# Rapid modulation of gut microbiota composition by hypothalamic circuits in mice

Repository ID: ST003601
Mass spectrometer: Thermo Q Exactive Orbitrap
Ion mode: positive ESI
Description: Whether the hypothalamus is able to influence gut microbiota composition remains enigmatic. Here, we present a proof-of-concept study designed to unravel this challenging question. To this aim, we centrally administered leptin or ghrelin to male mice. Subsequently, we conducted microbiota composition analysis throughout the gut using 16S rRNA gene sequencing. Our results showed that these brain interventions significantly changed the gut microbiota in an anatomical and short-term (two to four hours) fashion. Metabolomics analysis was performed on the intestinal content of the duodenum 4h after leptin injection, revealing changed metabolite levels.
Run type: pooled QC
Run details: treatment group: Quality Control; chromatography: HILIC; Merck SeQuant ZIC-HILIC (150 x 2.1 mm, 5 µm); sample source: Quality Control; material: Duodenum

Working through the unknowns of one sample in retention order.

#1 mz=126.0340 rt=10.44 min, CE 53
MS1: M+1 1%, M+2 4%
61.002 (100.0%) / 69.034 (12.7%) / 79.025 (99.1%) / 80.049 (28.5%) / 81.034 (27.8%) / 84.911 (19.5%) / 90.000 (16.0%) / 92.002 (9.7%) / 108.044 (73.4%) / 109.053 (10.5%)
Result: No annotation.

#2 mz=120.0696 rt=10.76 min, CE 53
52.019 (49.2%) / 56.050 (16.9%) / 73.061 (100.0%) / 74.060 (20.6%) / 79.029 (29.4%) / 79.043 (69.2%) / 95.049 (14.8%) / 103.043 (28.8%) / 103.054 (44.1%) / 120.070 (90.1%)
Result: Unassigned. The spectrum may be mixed.

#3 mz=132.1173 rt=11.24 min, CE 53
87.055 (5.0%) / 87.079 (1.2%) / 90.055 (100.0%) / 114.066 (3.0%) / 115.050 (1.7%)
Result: No confident match or formula. The spectrum may be mixed.
